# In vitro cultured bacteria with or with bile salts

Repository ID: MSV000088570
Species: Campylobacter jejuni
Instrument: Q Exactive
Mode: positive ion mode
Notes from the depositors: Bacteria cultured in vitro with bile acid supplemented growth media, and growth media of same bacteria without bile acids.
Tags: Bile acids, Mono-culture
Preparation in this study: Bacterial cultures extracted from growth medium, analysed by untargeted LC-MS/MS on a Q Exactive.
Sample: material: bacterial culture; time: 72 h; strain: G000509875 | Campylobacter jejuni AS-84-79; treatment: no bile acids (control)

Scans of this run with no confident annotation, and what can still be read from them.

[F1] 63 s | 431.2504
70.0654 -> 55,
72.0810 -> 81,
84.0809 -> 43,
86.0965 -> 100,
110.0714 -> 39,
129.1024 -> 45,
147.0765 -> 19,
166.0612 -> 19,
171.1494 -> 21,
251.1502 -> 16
Low-mass fragments fit 171.1494 C9H19N2O+, 147.0765 C5H11N2O3+, 129.1024 C6H13N2O+, 110.0714 C5H8N3+, 86.0965 C5H12N+, 84.0809 C5H10N+, 72.0810 C4H10N+, 70.0654 C4H8N+. Often a marker: 110.0714 (histidine immonium), 86.0965 (leucine or isoleucine immonium), 84.0809 (lysine or pipecolate immonium); isomers are possible. Ranked ion formulas (unconfirmed): C19H35N4O7+ 0.29.

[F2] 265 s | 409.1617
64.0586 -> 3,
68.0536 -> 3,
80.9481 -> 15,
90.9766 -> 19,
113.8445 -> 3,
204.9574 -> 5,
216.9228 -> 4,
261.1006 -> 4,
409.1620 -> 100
Tentative composition C22H26NaO6+. This ion alone may not settle the call.

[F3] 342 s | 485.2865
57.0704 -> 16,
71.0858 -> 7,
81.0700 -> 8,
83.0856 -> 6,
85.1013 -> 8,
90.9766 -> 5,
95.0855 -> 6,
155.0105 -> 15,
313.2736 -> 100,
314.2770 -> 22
Tentatively the lipid LPG 16:0 (C22H45O9P, [M+H]+).
Fragment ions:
- 313.2736: C19H37O3+
- 155.0105: C3H8O5P+
- 95.0855: C7H11+
- 85.1013: C6H13+
- 83.0856: C6H11+
- 81.0700: C6H9+
- 71.0858: C5H11+
- 57.0704: C4H9+

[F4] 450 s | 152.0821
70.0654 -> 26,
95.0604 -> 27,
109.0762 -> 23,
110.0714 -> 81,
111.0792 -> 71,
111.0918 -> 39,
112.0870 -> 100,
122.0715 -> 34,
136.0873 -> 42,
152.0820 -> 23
Ion C7H10N3O+, likely [M+H]+ of C7H9N3O; structure open.
Fragment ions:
- 152.0820: C7H10N3O+ (precursor)
- 122.0715: C6H8N3+
- 110.0714: C5H8N3+
- 109.0762: C6H9N2+
- 95.0604: C5H7N2+
- 70.0654: C4H8N+

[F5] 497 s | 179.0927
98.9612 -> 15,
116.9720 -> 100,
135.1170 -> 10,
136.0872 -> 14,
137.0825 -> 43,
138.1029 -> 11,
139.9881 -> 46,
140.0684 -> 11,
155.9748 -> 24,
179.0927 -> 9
Composition C8H11N4O+; not identified further. A better scan would help confirm this. Much of the strong signal is not assigned to this ion.
